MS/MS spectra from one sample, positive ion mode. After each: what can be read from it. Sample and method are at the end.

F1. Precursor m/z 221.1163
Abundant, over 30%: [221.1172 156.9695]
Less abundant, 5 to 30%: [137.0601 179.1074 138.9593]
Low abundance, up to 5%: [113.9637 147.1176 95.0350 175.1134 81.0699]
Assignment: Ion formula C13H17O3+; adduct and structure open. Possibly formed in the source. Eluted at 5.1 min.

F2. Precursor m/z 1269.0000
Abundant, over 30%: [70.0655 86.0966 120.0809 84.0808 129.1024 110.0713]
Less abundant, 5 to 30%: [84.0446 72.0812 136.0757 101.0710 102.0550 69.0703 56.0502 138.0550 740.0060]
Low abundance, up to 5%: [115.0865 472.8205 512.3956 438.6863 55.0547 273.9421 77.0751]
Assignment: Small ions: 138.0550 C7H8NO2+, 136.0757 C8H10NO+, 129.1024 C6H13N2O+, 120.0809 C8H10N+, 110.0713 C5H8N3+, 102.0550 C4H8NO2+, 101.0710 C4H9N2O+, 86.0966 C5H12N+, 84.0808 C5H10N+, 84.0446 C4H6NO+, 72.0812 C4H10N+, 70.0655 C4H8N+, 69.0703 C5H9+, 56.0502 C3H6N+. Commonly read as 120.0809 (phenylalanine immonium), 110.0713 (histidine immonium), 86.0966 (leucine or isoleucine immonium), though other structures fit. No confident formula. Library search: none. Eluted at 5.0 min.

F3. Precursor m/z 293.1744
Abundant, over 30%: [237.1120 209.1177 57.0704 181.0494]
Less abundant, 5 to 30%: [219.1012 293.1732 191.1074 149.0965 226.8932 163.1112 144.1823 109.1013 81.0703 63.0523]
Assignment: Tentative composition C17H25O4+. A better scan would help confirm this. Confidence 0.80. Eluted at 5.2 min.
Annotated peaks: 57.0704 C4H9+; 81.0703 C6H9+; 109.1013 C8H13+; 149.0965 C10H13O+; 163.1112 C11H15O+; 181.0494 C9H9O4+; 191.1074 C12H15O2+; 209.1177 C12H17O3+; 219.1012 C13H15O3+; 237.1120 C13H17O4+; 293.1732 precursor

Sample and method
Organism or sample type: Mus musculus
MS platform: Q Exactive
Preparation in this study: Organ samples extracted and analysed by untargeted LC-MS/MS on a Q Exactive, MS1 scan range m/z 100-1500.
This injection: material: lung; sex: female
Dataset: ABX 3D Mouse Plates 22-28
Tags: 3DMouse
